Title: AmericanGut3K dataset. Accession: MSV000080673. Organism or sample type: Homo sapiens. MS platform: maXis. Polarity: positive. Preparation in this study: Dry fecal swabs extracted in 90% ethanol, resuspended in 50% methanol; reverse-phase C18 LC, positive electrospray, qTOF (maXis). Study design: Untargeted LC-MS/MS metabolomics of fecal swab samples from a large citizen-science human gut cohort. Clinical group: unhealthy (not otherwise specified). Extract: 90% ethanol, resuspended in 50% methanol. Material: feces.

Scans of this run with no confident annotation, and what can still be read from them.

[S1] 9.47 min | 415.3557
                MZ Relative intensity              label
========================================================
          151.0742               1000         C9H11O2+
          191.1058                288        C12H15O2+
          205.1206                220        C13H17O2+
          152.0770                178
          415.3610                116
          177.0898                110        C11H13O2+
          150.0645                 96
          192.1054                 47
          413.3775                 42
          123.0785                 40
          193.1125                 39
          146.0681                 37
          178.0902                 34
          137.0627                 33
          373.3065                 33
Result: Ion formula probably C28H47O2+. This scan alone may not settle the call. Estimated probability 0.88.
Candidates for C28H46O2 [M+H]+, with the chance of each: CC(=CCCC(C)CCCC1(C)CCc2cc(O)c(C)c(C)c2O1)CCCC(C)C (0.08); CC(C)=CCCC(C)CCCC(C)CCCC1(C)CCc2cc(O)c(C)c(C)c2O1 (0.07); CC(=CCCC(C)CCCC1(C)CCc2c(C)c(O)cc(C)c2O1)CCCC(C)C (0.07); CC(=CCCC1(C)CCc2cc(O)c(C)c(C)c2O1)CCCC(C)CCCC(C)C (0.07); CC(C)=CCCC(C)CCCC(C)CCCC1(C)CCc2c(C)c(O)cc(C)c2O1 (0.06); not listed (0.65)

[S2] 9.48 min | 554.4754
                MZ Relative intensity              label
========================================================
          312.2526               1000       C18H34NO3+
          330.2607                525       C18H36NO4+
           76.0398                395
          264.2673                381         C18H34N+
          536.5077                245
          538.5214                230
           95.0863                221
          537.5114                203
           83.0858                165           C6H11+
           87.0417                159
          252.2597                159
          520.5284                153
          227.2000                150        C14H27O2+
          219.2111                147          C16H27+
           88.0517                139
          177.1193                139
          266.2859                133
          284.2937                133        C18H38NO+
          265.2714                130
          131.9192                115
          274.2932                115
          116.1066                109
Result: Ion formula probably C33H64NO5+. Estimated probability 0.62.

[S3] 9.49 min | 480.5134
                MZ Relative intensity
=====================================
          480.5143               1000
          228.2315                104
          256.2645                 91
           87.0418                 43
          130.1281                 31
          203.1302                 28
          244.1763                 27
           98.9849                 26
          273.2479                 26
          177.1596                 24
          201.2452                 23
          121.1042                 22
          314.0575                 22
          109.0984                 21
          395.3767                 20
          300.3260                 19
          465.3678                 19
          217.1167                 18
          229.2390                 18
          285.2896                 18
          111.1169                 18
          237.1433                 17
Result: Ion formula probably C32H66NO+.

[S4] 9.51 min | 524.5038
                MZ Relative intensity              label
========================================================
          264.2672               1000         C18H34N+
          506.4933                498 C33H64NO2+ (loss of H2O)
          507.4958                277
          265.2722                225
          252.2631                133
          522.5837                109
          488.4858                103
          282.2749                 74
          489.4845                 45
          236.2393                 43
          508.4988                 36
          478.4871                 33
          521.4401                 33
          450.3396                 30
Result: Tentatively the lipid Cer 33:1;O2 (C33H65NO3, [M+H]+). Estimated probability 0.62.

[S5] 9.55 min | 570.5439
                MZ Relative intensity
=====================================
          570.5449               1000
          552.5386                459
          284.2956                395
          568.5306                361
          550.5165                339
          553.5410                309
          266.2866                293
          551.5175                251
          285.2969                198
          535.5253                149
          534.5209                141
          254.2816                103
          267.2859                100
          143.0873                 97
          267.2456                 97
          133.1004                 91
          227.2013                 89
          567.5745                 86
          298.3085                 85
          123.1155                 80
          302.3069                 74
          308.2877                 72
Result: The ion is C35H72NO4+. This scan alone may not settle the call.

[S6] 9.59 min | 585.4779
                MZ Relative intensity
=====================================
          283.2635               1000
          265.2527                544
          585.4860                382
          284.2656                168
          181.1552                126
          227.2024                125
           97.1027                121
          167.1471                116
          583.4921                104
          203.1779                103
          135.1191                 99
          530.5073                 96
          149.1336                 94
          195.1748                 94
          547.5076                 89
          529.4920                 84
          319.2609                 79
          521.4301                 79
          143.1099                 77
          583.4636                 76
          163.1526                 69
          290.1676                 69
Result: No confident match or formula.

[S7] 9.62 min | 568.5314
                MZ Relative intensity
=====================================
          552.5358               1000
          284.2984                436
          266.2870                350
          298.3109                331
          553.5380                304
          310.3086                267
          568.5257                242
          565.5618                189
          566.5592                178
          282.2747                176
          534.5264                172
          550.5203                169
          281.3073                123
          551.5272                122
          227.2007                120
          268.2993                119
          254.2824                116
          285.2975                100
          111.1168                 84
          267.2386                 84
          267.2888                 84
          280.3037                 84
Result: Ion formula probably C35H70NO4+. This scan alone may not settle the call.

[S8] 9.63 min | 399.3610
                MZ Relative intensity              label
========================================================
          399.3620               1000 C28H47O+ precursor
          109.0637                198           C7H9O+
           97.0648                 94           C6H9O+
          381.3517                 36 C28H45+ (loss of H2O)
           83.0830                 22
          137.1283                 22
          161.1323                 22          C12H17+
          111.1169                 21           C8H15+
          187.1467                 20          C14H19+
          149.1373                 20
          110.0651                 19
           81.0668                 15
          355.6985                 15
          117.0757                 14
          147.1146                 14
          160.0760                 14
          131.0800                 12
          169.0562                 12
          397.3863                 12
          122.1038                 12
          123.0781                 11
          151.1419                 11
Result: Likely formula C28H46O ([M+H]+, ion C28H47O+). Class: Steroids and steroid derivatives. Estimated probability 0.79.
Candidates for C28H46O [M+H]+, with the chance of each: CCC(C)CCCC(C)C1CCC2C3CCC4=CC(=O)CCC4(C)C3CCC12C (0.31); campest-4-en-3-one, CC(C)C(C)CCC(C)C1CCC2C3CCC4=CC(=O)CCC4(C)C3CCC12C (0.07); CC(C)CCCC(C)C1CCC2C3C(C)CC4=CC(=O)CCC4(C)C3CCC12C (0.06); CCC(CCCC(C)C)C1CCC2C3CCC4=CC(=O)CCC4(C)C3CCC12C (0.06); not listed (0.50)
